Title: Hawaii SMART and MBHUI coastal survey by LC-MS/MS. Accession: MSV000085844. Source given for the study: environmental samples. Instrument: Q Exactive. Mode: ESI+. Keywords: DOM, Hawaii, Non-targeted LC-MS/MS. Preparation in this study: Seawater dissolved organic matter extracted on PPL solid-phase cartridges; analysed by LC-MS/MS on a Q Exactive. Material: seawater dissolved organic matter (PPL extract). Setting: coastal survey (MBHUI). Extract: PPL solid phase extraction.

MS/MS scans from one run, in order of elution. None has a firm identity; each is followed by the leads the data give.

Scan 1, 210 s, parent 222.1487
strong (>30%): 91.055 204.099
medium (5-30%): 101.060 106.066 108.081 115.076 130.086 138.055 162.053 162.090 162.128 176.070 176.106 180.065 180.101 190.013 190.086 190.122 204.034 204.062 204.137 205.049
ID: Fragments with one fitting formula: 138.055 C7H8NO2+, 130.086 C6H12NO2+, 115.076 C6H11O2+, 108.081 C7H10N+, 106.066 C7H8N+, 101.060 C5H9O2+, 91.055 C7H7+. Possible markers: 91.055 (benzyl or tropylium).

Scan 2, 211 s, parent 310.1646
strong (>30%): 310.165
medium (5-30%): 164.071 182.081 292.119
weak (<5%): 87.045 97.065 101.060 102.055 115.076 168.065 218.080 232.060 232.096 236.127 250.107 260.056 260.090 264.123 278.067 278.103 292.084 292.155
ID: Best ion formula, uncertain: C16H24NO5+. Confidence 0.72.
Peaks:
  m/z 310.165 precursor
  m/z 292.155 C16H22NO4+ (H2O lost)
  m/z 264.123 C14H18NO4+ (C2H6O lost)
  m/z 182.081 C9H12NO3+
  m/z 168.065 C8H10NO3+
  m/z 164.071 C9H10NO2+
  m/z 115.076 C6H11O2+
  m/z 102.055 C4H8NO2+
  m/z 101.060 C5H9O2+
  m/z 97.065 C6H9O+
  m/z 87.045 C4H7O2+

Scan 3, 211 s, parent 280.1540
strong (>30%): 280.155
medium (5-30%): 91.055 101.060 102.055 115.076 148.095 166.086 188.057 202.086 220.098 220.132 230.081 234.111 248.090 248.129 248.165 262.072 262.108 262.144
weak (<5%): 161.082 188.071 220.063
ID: Best ion formula, uncertain: C15H22NO4+.

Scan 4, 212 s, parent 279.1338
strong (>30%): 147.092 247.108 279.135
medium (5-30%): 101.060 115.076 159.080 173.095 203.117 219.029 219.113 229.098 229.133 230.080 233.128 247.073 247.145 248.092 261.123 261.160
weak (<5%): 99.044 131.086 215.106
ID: C14H19N2O4+; most likely C14H18N2O4 as [M+H]+. No structure assigned. Confidence 0.71.
Chance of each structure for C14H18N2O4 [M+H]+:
  alpha-ribazole, Cc1cc2ncn(C3OC(CO)C(O)C3O)c2cc1C: 25%
  something else: 75%
Peaks:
  m/z 279.135 precursor
  m/z 248.092 C13H14NO4+ (CH5N lost)
  m/z 247.108 C13H15N2O3+ (CH4O lost)
  m/z 229.098 C13H13N2O2+ (CH6O2 lost)
  m/z 219.113 C12H15N2O2+ (C2H4O2 lost)
  m/z 159.080 C11H11O+
  m/z 147.092 C9H11N2+
  m/z 131.086 C10H11+
  m/z 115.076 C6H11O2+
  m/z 101.060 C5H9O2+
  m/z 99.044 C5H7O2+

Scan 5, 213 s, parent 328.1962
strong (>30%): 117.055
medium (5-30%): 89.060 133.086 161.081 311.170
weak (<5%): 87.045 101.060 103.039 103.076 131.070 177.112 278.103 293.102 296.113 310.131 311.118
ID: [M+NH4]+ of C13H26O8, probably COC(=O)COCCOCCOCCOCCOCCO. Likely class: Carboxylic acids and derivatives. Confidence 0.73.
Chance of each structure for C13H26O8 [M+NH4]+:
  COC(=O)COCCOCCOCCOCCOCCO: 73%
  something else: 27%
Peaks:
  m/z 311.170 C13H27O8+ (NH3 lost)
  m/z 177.112 C8H17O4+ from *CCOCCOCCOCCO
  m/z 161.081 C7H13O4+
  m/z 133.086 C6H13O3+ from *CCOCCOCCO
  m/z 117.055 C5H9O3+
  m/z 89.060 C4H9O2+ from *CCOCCO

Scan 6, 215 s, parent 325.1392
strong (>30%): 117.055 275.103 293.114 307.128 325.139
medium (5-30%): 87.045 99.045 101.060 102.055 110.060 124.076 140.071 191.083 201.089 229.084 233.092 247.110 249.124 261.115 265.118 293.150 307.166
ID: C15H21N2O6+; most likely C15H20N2O6 as [M+H]+. No structure assigned. Confidence 0.73.
Peaks:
  m/z 325.139 precursor
  m/z 293.114 C14H17N2O5+ (CH4O lost)
  m/z 275.103 C14H15N2O4+ (CH6O2 lost)
  m/z 265.118 C13H17N2O4+ (C2H4O2 lost)
  m/z 249.124 C13H17N2O3+ (C2H4O3 lost)
  m/z 233.092 C12H13N2O3+ (C3H8O3 lost)
  m/z 229.084 C9H13N2O5+ (C6H8O lost)
  m/z 191.083 C10H11N2O2+
  m/z 140.071 C7H10NO2+
  m/z 124.076 C7H10NO+
  m/z 117.055 C5H9O3+
  m/z 110.060 C6H8NO+
  m/z 102.055 C4H8NO2+
  m/z 101.060 C5H9O2+
  m/z 99.045 C5H7O2+
  m/z 87.045 C4H7O2+

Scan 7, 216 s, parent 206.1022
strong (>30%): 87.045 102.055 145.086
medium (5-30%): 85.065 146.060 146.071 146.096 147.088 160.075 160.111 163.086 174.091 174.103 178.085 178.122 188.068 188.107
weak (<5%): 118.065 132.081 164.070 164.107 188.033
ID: C8H16NO5+; most likely C8H15NO5 as [M+H]+. No structure assigned. Likely class: Carboxylic acids and derivatives. Confidence 0.84.
Peaks:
  m/z 145.086 C7H13O3+ (CH3NO2 lost)
  m/z 102.055 C4H8NO2+
  m/z 87.045 C4H7O2+
  m/z 85.065 C5H9O+

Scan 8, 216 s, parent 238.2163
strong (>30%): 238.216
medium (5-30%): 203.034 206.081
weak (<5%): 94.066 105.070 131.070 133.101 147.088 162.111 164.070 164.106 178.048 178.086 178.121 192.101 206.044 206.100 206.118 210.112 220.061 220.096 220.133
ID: Best ion formula, uncertain: C15H28NO+.

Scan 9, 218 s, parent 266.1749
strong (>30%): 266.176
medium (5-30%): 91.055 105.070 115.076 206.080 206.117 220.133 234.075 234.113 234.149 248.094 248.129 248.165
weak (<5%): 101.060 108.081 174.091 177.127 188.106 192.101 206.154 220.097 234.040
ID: C15H24NO3+; most likely C15H23NO3 as [M+H]+. No structure assigned.

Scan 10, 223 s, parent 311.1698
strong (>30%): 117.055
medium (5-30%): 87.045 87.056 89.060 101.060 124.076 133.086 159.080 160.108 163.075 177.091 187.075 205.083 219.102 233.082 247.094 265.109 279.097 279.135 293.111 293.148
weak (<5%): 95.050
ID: [M+H]+ of C13H26O8; a weak lead is COC(=O)COCCOCCOCCOCCOCCO or something close to it. Confidence 0.51.
Chance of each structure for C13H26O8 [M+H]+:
  COC(=O)COCCOCCOCCOCCOCCO: 20%
  something else: 80%
Peaks:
  m/z 177.091 C11H13O2+
  m/z 163.075 C10H11O2+
  m/z 159.080 C11H11O+
  m/z 133.086 C6H13O3+
  m/z 117.055 C5H9O3+
  m/z 101.060 C5H9O2+
  m/z 95.050 C6H7O+
  m/z 89.060 C4H9O2+
  m/z 87.045 C4H7O2+

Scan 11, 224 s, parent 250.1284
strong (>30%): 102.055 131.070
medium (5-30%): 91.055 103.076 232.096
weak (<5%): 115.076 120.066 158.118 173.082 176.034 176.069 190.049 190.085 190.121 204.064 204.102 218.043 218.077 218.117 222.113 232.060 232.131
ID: C10H20NO6+; most likely C10H19NO6 as [M+H]+. No structure assigned. Confidence 0.86.
Peaks:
  m/z 131.070 C6H11O3+
  m/z 103.076 C5H11O2+
  m/z 102.055 C4H8NO2+
  m/z 91.055 C7H7+

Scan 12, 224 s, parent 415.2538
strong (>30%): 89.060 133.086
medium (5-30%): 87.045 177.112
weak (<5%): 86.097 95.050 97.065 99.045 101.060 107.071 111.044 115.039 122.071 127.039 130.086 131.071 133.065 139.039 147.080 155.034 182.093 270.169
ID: [M+H]+ of C18H38O10, probably Nonaethylene glycol, OCCOCCOCCOCCOCCOCCOCCOCCOCCO. Likely class: Organooxygen compounds. Confidence 0.90.
Chance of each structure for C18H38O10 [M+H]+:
  Nonaethylene glycol, OCCOCCOCCOCCOCCOCCOCCOCCOCCO: 90%
  something else: 10%
Peaks:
  m/z 177.112 C8H17O4+ from *CCOCCOCCOCCO
  m/z 133.086 C6H13O3+ from *CCOCCOCCO
  m/z 89.060 C4H9O2+ from *CCOCCO
  m/z 87.045 C4H7O2+

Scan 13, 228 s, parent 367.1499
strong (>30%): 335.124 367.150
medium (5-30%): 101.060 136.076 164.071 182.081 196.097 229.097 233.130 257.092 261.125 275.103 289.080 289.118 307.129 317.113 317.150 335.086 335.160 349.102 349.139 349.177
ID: Mass differences fit CH4O to 335.124, C8H13NO5 to 164.071. Fragments with one fitting formula: 136.076 C8H10NO+, 101.060 C5H9O2+.

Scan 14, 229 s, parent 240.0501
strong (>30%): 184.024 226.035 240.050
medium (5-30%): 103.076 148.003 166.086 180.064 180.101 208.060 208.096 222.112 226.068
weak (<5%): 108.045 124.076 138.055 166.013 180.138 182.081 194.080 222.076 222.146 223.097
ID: Best ion formula, uncertain: C10H10NO6+. Confidence 0.89.
Chance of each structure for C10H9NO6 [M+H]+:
  2,6-bis(methoxycarbonyl)pyridine-4-carboxylic acid, COC(=O)c1cc(C(=O)O)cc(C(=O)OC)n1: 41%
  4,6-bis(methoxycarbonyl)pyridine-2-carboxylic acid, COC(=O)c1cc(C(=O)O)nc(C(=O)OC)c1: 5%
  something else: 54%
Peaks:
  m/z 240.050 precursor
  m/z 226.035 C9H8NO6+ (CH2 lost)
  m/z 184.024 C7H6NO5+ (C3H4O lost)

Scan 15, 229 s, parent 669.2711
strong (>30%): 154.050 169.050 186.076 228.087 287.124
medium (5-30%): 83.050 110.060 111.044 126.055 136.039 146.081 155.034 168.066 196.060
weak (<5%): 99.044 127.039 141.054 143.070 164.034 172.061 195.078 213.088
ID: Fragments with one fitting formula: 168.066 C8H10NO3+, 155.034 C7H7O4+, 154.050 C7H8NO3+, 146.081 C6H12NO3+, 136.039 C7H6NO2+, 126.055 C6H8NO2+, 111.044 C6H7O2+, 110.060 C6H8NO+, 83.050 C5H7O+.

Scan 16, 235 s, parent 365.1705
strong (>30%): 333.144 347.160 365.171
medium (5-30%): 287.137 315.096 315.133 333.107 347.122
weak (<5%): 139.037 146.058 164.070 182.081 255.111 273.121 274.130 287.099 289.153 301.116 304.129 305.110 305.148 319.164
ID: The ion is C18H25N2O6+.

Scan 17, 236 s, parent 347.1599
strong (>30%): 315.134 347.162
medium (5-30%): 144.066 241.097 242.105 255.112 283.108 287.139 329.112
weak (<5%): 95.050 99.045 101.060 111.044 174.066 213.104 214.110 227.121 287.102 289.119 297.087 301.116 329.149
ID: The ion is C18H23N2O5+.

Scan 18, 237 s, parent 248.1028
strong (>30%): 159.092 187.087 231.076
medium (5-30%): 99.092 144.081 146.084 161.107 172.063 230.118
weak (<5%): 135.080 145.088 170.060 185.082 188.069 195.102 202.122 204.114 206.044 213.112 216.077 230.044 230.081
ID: C12H14N3O3+; most likely C12H13N3O3 as [M+H]+. No structure assigned. Confidence 0.85.
Peaks:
  m/z 231.076 C12H11N2O3+ (NH3 lost)
  m/z 216.077 C11H10N3O2+ (CH4O lost)
  m/z 187.087 C11H11N2O+ (CH3NO2 lost)
  m/z 172.063 C10H8N2O+•
  m/z 161.107 C10H13N2+ (C2HNO3 lost)
  m/z 159.092 C10H11N2+ (C2H3NO3 lost)
  m/z 146.084 C9H10N2+•
  m/z 144.081 C10H10N+

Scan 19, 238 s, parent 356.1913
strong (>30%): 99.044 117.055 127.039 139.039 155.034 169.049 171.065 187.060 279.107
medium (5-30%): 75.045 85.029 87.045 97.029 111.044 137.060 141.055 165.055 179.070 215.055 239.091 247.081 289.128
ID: Best ion formula, uncertain: C14H30NO9+. Confidence 0.56.
Peaks:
  m/z 289.128 C13H21O7+ (CH9NO2 lost)
  m/z 279.107 C11H19O8+ (C3H11NO lost)
  m/z 187.060 C8H11O5+
  m/z 179.070 C10H11O3+
  m/z 171.065 C8H11O4+
  m/z 169.049 C8H9O4+
  m/z 165.055 C9H9O3+
  m/z 155.034 C7H7O4+
  m/z 141.055 C7H9O3+
  m/z 139.039 C7H7O3+
  m/z 137.060 C8H9O2+
  m/z 127.039 C6H7O3+
  m/z 117.055 C5H9O3+
  m/z 111.044 C6H7O2+
  m/z 99.044 C5H7O2+
  m/z 97.029 C5H5O2+
  m/z 87.045 C4H7O2+
  m/z 85.029 C4H5O2+
  m/z 75.045 C3H7O2+

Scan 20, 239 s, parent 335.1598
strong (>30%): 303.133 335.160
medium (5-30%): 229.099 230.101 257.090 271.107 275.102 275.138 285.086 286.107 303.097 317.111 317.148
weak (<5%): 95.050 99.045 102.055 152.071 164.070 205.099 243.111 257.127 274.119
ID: Best ion formula, uncertain: C17H23N2O5+. The call may need more than this one scan.

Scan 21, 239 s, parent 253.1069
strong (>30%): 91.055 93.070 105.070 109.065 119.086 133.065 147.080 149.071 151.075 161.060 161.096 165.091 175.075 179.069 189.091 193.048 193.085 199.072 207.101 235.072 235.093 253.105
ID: Mass differences fit CH2O2 + H2O to 189.091, C6H10O5 to 91.055. Fragments with one fitting formula: 149.071 C8H9N2O+, 147.080 C10H11O+, 133.065 C9H9O+, 119.086 C9H11+, 109.065 C7H9O+, 105.070 C8H9+, 93.070 C7H9+, 91.055 C7H7+. Possible markers: 91.055 (benzyl or tropylium).

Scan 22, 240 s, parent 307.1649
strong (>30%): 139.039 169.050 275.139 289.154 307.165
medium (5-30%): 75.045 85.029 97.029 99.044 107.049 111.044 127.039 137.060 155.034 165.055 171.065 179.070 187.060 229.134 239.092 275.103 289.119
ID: C16H23N2O4+; most likely C16H22N2O4 as [M+H]+. No structure assigned. Confidence 0.86.
Chance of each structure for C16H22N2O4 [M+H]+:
  Diatretol, COC1(CC(C)C)NC(=O)C(O)(Cc2ccccc2)NC1=O: 11%
  something else: 89%
Peaks:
  m/z 307.165 precursor
  m/z 229.134 C14H17N2O+ (C2H6O3 lost)
  m/z 179.070 C10H11O3+
  m/z 171.065 C8H11O4+
  m/z 169.050 C8H9O4+
  m/z 165.055 C9H9O3+
  m/z 155.034 C7H7O4+
  m/z 139.039 C7H7O3+
  m/z 137.060 C8H9O2+
  m/z 127.039 C6H7O3+
  m/z 111.044 C6H7O2+
  m/z 107.049 C7H7O+
  m/z 99.044 C5H7O2+
  m/z 97.029 C5H5O2+
  m/z 85.029 C4H5O2+
  m/z 75.045 C3H7O2+
